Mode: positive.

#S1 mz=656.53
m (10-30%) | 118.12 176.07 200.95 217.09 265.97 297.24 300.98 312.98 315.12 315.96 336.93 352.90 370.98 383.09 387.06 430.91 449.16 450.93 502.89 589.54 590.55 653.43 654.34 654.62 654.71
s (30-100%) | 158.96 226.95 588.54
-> Likely inorganic or metal-containing ion. Confidence 0.65. Elutes at 12.0 min.

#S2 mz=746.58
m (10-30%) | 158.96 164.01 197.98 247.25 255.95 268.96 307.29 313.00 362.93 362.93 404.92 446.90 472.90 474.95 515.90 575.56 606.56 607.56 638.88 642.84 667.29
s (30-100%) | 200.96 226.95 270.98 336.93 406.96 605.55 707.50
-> Ion formula probably C41H81NO8P+. Elutes at 11.4 min.

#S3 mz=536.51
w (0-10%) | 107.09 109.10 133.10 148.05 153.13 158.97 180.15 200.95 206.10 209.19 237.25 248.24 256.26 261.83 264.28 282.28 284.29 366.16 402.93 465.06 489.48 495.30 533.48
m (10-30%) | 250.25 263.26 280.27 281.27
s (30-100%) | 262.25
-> Composition C34H66NO3+; not identified further. Elutes at 10.3 min.

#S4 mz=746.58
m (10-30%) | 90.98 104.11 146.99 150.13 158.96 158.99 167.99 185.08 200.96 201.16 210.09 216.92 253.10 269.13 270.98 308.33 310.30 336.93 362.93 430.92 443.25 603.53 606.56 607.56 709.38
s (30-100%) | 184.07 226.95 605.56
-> Ion formula probably C41H81NO8P+. Elutes at 10.7 min.

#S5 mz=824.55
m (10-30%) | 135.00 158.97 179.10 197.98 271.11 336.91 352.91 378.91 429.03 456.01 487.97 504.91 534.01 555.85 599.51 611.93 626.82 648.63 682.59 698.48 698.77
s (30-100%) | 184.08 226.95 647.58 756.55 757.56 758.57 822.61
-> Ion formula probably C43H80NNaO10P+. This ion alone may not settle the call. Elutes at 10.7 min.

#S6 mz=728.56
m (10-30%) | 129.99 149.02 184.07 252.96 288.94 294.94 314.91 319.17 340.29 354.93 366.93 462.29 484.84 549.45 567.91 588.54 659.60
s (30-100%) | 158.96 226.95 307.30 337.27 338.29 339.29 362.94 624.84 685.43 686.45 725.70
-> Ion formula probably C41H79NO7P+. Elutes at 12.3 min.

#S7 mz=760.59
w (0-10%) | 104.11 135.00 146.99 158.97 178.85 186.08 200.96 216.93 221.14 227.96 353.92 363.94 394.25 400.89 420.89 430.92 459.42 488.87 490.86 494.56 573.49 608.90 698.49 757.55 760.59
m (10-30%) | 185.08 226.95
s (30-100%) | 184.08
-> Tentatively the lipid PC 34:1 (C42H82NO8P, [M+H]+). A better scan would help confirm this. Confidence 0.65. Elutes at 11.9 min.

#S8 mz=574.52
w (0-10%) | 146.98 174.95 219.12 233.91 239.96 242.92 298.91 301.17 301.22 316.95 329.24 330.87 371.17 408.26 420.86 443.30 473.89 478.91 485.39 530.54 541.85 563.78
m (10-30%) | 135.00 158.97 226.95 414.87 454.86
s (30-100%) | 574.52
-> Likely inorganic or metal-containing ion. Confidence 0.65. Elutes at 11.5 min.

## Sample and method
Species: Homo sapiens
Instrument: maXis
Preparation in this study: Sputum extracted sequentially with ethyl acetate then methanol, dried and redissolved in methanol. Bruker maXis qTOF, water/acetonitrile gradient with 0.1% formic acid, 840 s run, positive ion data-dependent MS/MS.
Sample metadata: material: sputum; method: Bruker maXis qTOF, positive mode, LC-MS/MS; extract: ethyl acetate then methanol; clinical group: cystic fibrosis
Data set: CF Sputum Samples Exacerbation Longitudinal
